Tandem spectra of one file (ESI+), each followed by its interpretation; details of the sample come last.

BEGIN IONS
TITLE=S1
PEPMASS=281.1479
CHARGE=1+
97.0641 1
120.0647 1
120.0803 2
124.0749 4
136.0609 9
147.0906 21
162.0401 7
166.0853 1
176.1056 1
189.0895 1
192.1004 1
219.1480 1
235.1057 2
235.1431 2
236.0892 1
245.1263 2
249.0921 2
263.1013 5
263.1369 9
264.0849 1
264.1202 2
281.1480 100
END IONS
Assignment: Ion formula probably C14H21N2O4+. Confidence 0.81. Eluted at 2.2 min.
Annotated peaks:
- m/z 281.1480 precursor
- m/z 263.1369 C14H19N2O3+ (loss of H2O)
- m/z 245.1263 C14H17N2O2+ (loss of 2 H2O)
- m/z 235.1431 C13H19N2O2+ (loss of CH2O2)
- m/z 235.1057 C12H15N2O3+ (loss of C2H6O)
- m/z 219.1480 C13H19N2O+ (loss of CH2O3)
- m/z 192.1004 C11H14NO2+ (loss of C3H7NO2)
- m/z 189.0895 C12H13O2+ (loss of C2H8N2O2)
- m/z 176.1056 C11H14NO+
- m/z 166.0853 C9H12NO2+
- m/z 147.0906 C9H11N2+
- m/z 124.0749 C7H10NO+
- m/z 120.0803 C8H10N+
- m/z 120.0647 C4H10NO3+
- m/z 97.0641 C6H9O+

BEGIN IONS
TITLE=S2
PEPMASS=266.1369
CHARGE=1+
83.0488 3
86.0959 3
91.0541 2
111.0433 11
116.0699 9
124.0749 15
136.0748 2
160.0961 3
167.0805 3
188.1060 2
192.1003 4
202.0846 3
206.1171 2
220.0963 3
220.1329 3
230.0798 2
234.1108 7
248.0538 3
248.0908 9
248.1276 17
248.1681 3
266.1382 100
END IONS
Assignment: Ion formula C14H20NO4+; adduct and structure open. Confidence 0.99. Eluted at 1.9 min.
Annotated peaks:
- m/z 266.1382 precursor
- m/z 234.1108 C13H16NO3+ (loss of CH4O)
- m/z 220.0963 C12H14NO3+ (loss of C2H6O)
- m/z 206.1171 C12H16NO2+ (loss of C2H4O2)
- m/z 202.0846 C12H12NO2+ (loss of C2H8O2)
- m/z 192.1003 C11H14NO2+ (loss of C3H6O2)
- m/z 188.1060 C12H14NO+ (loss of C2H6O3)
- m/z 160.0961 C7H14NO3+
- m/z 136.0748 C8H10NO+
- m/z 124.0749 C7H10NO+
- m/z 116.0699 C5H10NO2+
- m/z 111.0433 C6H7O2+
- m/z 91.0541 C7H7+
- m/z 86.0959 C5H12N+
- m/z 83.0488 C5H7O+

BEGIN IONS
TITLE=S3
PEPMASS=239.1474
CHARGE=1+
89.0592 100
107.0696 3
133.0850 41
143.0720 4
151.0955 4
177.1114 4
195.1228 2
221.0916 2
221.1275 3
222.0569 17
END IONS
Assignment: Likely pentaethylene glycol, OCCOCCOCCOCCOCCO (C10H22O6, [M+H]+). Class: Organooxygen compounds. Confidence 0.82. Eluted at 1.9 min.
Annotated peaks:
- m/z 133.0850 C6H13O3+
- m/z 89.0592 C4H9O2+
Ranked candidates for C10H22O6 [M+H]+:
- pentaethylene glycol, OCCOCCOCCOCCOCCO 0.82
- not listed 0.18

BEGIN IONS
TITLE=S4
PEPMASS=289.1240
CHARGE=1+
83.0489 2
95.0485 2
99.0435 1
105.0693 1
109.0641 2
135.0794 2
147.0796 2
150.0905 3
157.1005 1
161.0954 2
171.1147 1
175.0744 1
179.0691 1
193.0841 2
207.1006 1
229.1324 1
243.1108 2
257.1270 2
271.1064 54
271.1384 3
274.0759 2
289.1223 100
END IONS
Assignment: Ion formula C11H22NaO7+; adduct and structure open. Another ion of the same compound would help confirm this. Eluted at 3.2 min.

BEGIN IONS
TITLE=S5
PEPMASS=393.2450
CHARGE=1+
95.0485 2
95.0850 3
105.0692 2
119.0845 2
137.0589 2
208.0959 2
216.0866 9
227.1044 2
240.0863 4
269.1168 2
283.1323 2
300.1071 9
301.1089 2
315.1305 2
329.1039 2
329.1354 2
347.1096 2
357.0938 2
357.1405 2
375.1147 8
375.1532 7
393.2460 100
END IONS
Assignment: Ion formula C18H34N4NaO4+; adduct and structure open. Another ion of the same compound would help confirm this. Eluted at 3.2 min.

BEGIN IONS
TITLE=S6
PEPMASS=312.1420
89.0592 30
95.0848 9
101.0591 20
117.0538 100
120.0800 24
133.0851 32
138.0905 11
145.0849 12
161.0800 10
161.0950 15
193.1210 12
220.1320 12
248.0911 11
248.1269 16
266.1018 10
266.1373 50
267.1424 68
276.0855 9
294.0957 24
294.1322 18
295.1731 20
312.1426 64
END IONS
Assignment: Ion C15H22NO6+, likely [M+H]+ of C15H21NO6; structure open. Confidence 0.88. Eluted at 3.1 min.
Annotated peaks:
- m/z 312.1426 precursor
- m/z 294.1322 C15H20NO5+ (loss of H2O)
- m/z 266.1373 C14H20NO4+ (loss of CH2O2)
- m/z 248.1269 C14H18NO3+ (loss of CH2O2 + H2O)
- m/z 248.0911 C13H14NO4+ (loss of C2H8O2)
- m/z 220.1320 C13H18NO2+ (loss of C2H4O4)
- m/z 193.1210 C12H17O2+
- m/z 161.0950 C11H13O+
- m/z 161.0800 C7H13O4+
- m/z 145.0849 C7H13O3+
- m/z 138.0905 C8H12NO+
- m/z 133.0851 C6H13O3+
- m/z 120.0800 C8H10N+
- m/z 117.0538 C5H9O3+
- m/z 101.0591 C5H9O2+
- m/z 95.0848 C7H11+
- m/z 89.0592 C4H9O2+
Ranked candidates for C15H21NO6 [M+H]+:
- Domoic acid, CC(=CC=CC(C)C(=O)O)C1CNC(C(=O)O)C1CC(=O)O 0.13
- not listed 0.87

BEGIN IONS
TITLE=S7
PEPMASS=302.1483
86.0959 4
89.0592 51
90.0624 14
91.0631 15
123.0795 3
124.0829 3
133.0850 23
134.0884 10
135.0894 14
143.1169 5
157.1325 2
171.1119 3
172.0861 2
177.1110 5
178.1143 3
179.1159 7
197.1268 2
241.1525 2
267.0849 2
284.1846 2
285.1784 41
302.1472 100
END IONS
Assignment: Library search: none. No confident formula. Small ions: 171.1119 C8H15N2O2+, 143.1169 C7H15N2O+, 133.0850 C6H13O3+, 123.0795 C8H11O+, 89.0592 C4H9O2+, 86.0959 C5H12N+. Possible markers: 133.0850 (polyethylene glycol unit), 89.0592 (polyethylene glycol unit). Eluted at 2.7 min.

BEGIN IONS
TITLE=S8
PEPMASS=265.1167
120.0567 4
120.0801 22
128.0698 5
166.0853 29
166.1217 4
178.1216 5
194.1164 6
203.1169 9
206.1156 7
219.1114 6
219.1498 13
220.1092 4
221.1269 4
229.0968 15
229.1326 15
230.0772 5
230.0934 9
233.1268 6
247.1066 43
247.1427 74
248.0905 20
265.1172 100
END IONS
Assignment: Ion formula C13H17N2O4+; adduct and structure open. This scan alone may not settle the call. Eluted at 2.5 min.

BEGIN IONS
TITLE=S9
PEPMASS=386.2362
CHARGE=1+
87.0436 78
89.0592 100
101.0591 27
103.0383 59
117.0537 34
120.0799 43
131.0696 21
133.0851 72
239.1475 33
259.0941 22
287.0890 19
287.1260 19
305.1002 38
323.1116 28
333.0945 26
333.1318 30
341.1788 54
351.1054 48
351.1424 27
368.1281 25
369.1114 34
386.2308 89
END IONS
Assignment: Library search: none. Tentative formulas, best first: C16H36NO9+ (score 0.11, explains 57%). Mass differences fit C2H7N to 341.1788. Small ions: 133.0851 C6H13O3+, 131.0696 C6H11O3+, 120.0799 C8H10N+, 117.0537 C5H9O3+, 103.0383 C4H7O3+, 101.0591 C5H9O2+, 89.0592 C4H9O2+, 87.0436 C4H7O2+. Possible markers: 133.0851 (polyethylene glycol unit), 120.0799 (phenylalanine immonium), 89.0592 (polyethylene glycol unit). Eluted at 3.2 min.

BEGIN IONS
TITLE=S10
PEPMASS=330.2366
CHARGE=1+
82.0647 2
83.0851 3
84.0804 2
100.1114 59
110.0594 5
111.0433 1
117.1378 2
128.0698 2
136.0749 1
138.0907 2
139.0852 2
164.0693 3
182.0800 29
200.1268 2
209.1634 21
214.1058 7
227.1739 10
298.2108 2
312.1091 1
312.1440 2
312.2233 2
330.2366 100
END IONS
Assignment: Ion C16H32N3O4+, likely [M+H]+ of C16H31N3O4; structure open. Class: Carboxylic acids and derivatives. Confidence 0.76. Eluted at 2.0 min.
Annotated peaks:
- m/z 330.2366 precursor
- m/z 227.1739 C12H23N2O2+
- m/z 214.1058 C10H16NO4+
- m/z 209.1634 C12H21N2O+
- m/z 164.0693 C9H10NO2+
- m/z 117.1378 C6H17N2+
- m/z 110.0594 C6H8NO+
- m/z 100.1114 C6H14N+
- m/z 83.0851 C6H11+

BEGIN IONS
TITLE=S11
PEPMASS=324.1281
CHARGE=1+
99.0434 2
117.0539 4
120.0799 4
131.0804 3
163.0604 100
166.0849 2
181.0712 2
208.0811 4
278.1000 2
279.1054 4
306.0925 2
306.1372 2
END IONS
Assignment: Ion C13H18N5O5+, likely [M+H]+ of C13H17N5O5; structure open. Class: Purine nucleosides. Confidence 0.87. Eluted at 2.0 min.
Annotated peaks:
- m/z 163.0604 C7H7N4O+
- m/z 120.0799 C8H10N+

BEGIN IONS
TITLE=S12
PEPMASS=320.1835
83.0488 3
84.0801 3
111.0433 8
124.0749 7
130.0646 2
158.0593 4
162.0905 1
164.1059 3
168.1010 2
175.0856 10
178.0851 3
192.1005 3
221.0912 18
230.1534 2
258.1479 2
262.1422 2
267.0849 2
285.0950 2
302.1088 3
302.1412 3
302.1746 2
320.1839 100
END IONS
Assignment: Ion formula probably C18H26NO4+. Eluted at 2.2 min.

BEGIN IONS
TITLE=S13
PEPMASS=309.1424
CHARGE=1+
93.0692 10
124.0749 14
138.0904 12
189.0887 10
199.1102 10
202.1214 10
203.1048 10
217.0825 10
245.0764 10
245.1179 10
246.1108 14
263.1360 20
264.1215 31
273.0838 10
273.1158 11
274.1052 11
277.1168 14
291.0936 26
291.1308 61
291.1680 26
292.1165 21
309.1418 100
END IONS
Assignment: Ion formula C15H21N2O5+; adduct and structure open. Confidence 0.95. Eluted at 3.3 min.
Annotated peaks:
- m/z 309.1418 precursor
- m/z 292.1165 C15H18NO5+ (loss of NH3)
- m/z 277.1168 C14H17N2O4+ (loss of CH4O)
- m/z 274.1052 C15H16NO4+ (loss of H2O + NH3)
- m/z 264.1215 C14H18NO4+ (loss of CH3NO)
- m/z 246.1108 C14H16NO3+ (loss of CH5NO2)
- m/z 203.1048 C13H15O2+
- m/z 202.1214 C13H16NO+
- m/z 199.1102 C14H15O+
- m/z 138.0904 C8H12NO+
- m/z 124.0749 C7H10NO+
- m/z 93.0692 C7H9+

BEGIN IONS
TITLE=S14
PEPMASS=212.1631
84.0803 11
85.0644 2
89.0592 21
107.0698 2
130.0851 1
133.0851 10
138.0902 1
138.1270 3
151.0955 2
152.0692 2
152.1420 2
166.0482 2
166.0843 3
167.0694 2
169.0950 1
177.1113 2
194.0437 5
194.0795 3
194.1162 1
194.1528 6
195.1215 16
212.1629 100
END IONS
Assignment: Ion formula probably C12H22NO2+. Eluted at 1.6 min.

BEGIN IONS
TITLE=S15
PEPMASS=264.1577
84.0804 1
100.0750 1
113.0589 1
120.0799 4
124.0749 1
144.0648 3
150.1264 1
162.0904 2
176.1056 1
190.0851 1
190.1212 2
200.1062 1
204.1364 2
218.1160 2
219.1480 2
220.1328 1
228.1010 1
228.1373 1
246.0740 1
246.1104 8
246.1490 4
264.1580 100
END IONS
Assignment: Ion formula C15H22NO3+; adduct and structure open. Confidence 0.96. Eluted at 1.6 min.
Annotated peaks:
- m/z 264.1580 precursor
- m/z 228.1373 C15H18NO+ (loss of 2 H2O)
- m/z 220.1328 C13H18NO2+ (loss of C2H4O)
- m/z 218.1160 C13H16NO2+ (loss of C2H6O)
- m/z 204.1364 C13H18NO+ (loss of C2H4O2)
- m/z 200.1062 C13H14NO+ (loss of C2H8O2)
- m/z 190.1212 C12H16NO+ (loss of C3H6O2)
- m/z 190.0851 C11H12NO2+ (loss of C4H10O)
- m/z 176.1056 C11H14NO+ (loss of C4H8O2)
- m/z 162.0904 C10H12NO+
- m/z 150.1264 C10H16N+
- m/z 144.0648 C6H10NO3+
- m/z 124.0749 C7H10NO+
- m/z 120.0799 C8H10N+
- m/z 113.0589 C6H9O2+
- m/z 100.0750 C5H10NO+
- m/z 84.0804 C5H10N+

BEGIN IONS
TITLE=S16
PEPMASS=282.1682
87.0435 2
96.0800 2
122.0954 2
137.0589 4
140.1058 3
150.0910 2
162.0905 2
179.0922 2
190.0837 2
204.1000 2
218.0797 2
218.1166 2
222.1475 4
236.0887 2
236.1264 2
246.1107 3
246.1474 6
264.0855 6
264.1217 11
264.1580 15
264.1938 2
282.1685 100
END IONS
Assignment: Ion C15H24NO4+, likely [M+H]+ of C15H23NO4; structure open. Confidence 0.86. Eluted at 2.6 min.
Annotated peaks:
- m/z 282.1685 precursor
- m/z 264.1580 C15H22NO3+ (loss of H2O)
- m/z 246.1474 C15H20NO2+ (loss of 2 H2O)
- m/z 236.1264 C13H18NO3+ (loss of C2H6O)
- m/z 222.1475 C13H20NO2+ (loss of C2H4O2)
- m/z 218.1166 C13H16NO2+ (loss of C2H8O2)
- m/z 204.1000 C12H14NO2+ (loss of C3H10O2)
- m/z 179.0922 C10H13NO2+•
- m/z 162.0905 C10H12NO+
- m/z 150.0910 C9H12NO+
- m/z 140.1058 C8H14NO+
- m/z 137.0589 C8H9O2+
- m/z 122.0954 C8H12N+
- m/z 96.0800 C6H10N+
- m/z 87.0435 C4H7O2+

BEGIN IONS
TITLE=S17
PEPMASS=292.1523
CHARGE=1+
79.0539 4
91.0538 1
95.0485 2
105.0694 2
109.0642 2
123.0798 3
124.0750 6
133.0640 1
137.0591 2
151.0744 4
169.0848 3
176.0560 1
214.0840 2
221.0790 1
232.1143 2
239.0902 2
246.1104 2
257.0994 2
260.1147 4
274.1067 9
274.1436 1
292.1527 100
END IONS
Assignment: Ion formula probably C16H22NO4+. Confidence 0.81. Eluted at 2.5 min.
Annotated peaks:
- m/z 292.1527 precursor
- m/z 246.1104 C14H16NO3+ (loss of C2H6O)
- m/z 221.0790 C12H13O4+ (loss of C4H9N)
- m/z 214.0840 C13H12NO2+ (loss of C3H10O2)
- m/z 169.0848 C9H13O3+
- m/z 151.0744 C9H11O2+
- m/z 137.0591 C8H9O2+
- m/z 133.0640 C9H9O+
- m/z 124.0750 C7H10NO+
- m/z 123.0798 C8H11O+
- m/z 109.0642 C7H9O+
- m/z 105.0694 C8H9+
- m/z 95.0485 C6H7O+
- m/z 91.0538 C7H7+
- m/z 79.0539 C6H7+

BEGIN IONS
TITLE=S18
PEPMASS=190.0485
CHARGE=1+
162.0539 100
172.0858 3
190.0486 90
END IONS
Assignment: [M+H]+ of C10H7NO3; best candidate, uncertain: Kynurenic acid, O=C(O)c1cc(=O)c2ccccc2[nH]1. Confidence 0.65. Eluted at 3.0 min.
Annotated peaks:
- m/z 190.0486 precursor
- m/z 162.0539 C9H8NO2+ (loss of CO)
Ranked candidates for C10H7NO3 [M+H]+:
- Kynurenic acid, O=C(O)c1cc(=O)c2ccccc2[nH]1 0.65
- 8-hydroxy-2-quinolinecarboxylic acid, O=C(O)c1ccc2cccc(O)c2n1 0.05
- not listed 0.30

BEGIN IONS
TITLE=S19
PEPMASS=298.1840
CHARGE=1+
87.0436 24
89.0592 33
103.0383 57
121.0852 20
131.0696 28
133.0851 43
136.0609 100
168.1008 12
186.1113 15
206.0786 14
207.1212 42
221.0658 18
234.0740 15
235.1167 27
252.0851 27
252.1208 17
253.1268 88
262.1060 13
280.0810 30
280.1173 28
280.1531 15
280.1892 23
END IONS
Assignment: Ion C12H28NO7+, likely [M+NH4]+ of C12H24O7; structure open. Confidence 0.78. Eluted at 2.1 min.
Annotated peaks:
- m/z 253.1268 C10H21O7+ (loss of C2H7N)
- m/z 235.1167 C10H19O6+ (loss of C2H9NO)
- m/z 207.1212 C9H19O5+ (loss of C3H9NO2)
- m/z 186.1113 C9H16NO3+
- m/z 168.1008 C9H14NO2+
- m/z 133.0851 C6H13O3+
- m/z 131.0696 C6H11O3+
- m/z 121.0852 C5H13O3+
- m/z 103.0383 C4H7O3+
- m/z 89.0592 C4H9O2+
- m/z 87.0436 C4H7O2+
Ranked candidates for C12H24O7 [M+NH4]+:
- CCOC(=O)COCCOCCOCCOCCO 0.26
- not listed 0.74

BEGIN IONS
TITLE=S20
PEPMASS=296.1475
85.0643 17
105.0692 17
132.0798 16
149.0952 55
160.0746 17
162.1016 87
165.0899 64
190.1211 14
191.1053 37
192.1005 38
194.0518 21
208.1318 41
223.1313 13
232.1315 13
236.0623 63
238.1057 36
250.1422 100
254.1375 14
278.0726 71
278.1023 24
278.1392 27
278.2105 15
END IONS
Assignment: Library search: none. No confident formula. Mass differences fit C2H2O to 254.1375, CH2O2 to 250.1422, CH2O2 + H2O to 232.1315. Small ions: 165.0899 C10H13O2+, 162.1016 C9H12N3+, 149.0952 C10H13O+, 132.0798 C9H10N+, 105.0692 C8H9+, 85.0643 C5H9O+. Eluted at 2.9 min.

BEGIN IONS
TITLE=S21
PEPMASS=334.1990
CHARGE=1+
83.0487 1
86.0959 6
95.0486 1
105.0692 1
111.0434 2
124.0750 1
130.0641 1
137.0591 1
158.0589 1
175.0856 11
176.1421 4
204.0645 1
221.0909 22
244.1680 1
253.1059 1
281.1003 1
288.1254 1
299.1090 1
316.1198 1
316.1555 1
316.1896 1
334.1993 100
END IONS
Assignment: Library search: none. No confident formula. Small ions: 130.0641 C9H8N+, 111.0434 C6H7O2+, 86.0959 C5H12N+. Possible markers: 86.0959 (leucine or isoleucine immonium). Eluted at 3.0 min.

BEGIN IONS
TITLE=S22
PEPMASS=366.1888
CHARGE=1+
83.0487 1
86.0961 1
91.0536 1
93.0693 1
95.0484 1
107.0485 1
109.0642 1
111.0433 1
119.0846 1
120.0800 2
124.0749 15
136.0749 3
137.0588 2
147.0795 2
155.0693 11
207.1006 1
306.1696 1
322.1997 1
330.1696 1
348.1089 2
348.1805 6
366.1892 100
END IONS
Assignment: Ion formula probably C19H28NO6+. This scan alone may not settle the call. Confidence 0.74. Eluted at 2.2 min.
Annotated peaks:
- m/z 366.1892 precursor
- m/z 322.1997 C18H28NO4+ (loss of CO2)
- m/z 207.1006 C12H15O3+
- m/z 155.0693 C8H11O3+
- m/z 147.0795 C10H11O+
- m/z 137.0588 C8H9O2+
- m/z 136.0749 C8H10NO+
- m/z 124.0749 C7H10NO+
- m/z 120.0800 C8H10N+
- m/z 119.0846 C9H11+
- m/z 111.0433 C6H7O2+
- m/z 109.0642 C7H9O+
- m/z 107.0485 C7H7O+
- m/z 95.0484 C6H7O+
- m/z 93.0693 C7H9+
- m/z 91.0536 C7H7+
- m/z 86.0961 C5H12N+
- m/z 83.0487 C5H7O+

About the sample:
Source given for the study: environmental samples
MS platform: Q Exactive
Study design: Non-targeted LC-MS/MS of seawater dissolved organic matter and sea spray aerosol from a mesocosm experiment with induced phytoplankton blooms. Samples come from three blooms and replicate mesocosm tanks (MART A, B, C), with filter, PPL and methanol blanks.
Sample: setting: BEAST 2018 mesocosm experiment; extract: PPL solid-phase extraction; material: seawater dissolved organic matter; bloom: 3
Dataset: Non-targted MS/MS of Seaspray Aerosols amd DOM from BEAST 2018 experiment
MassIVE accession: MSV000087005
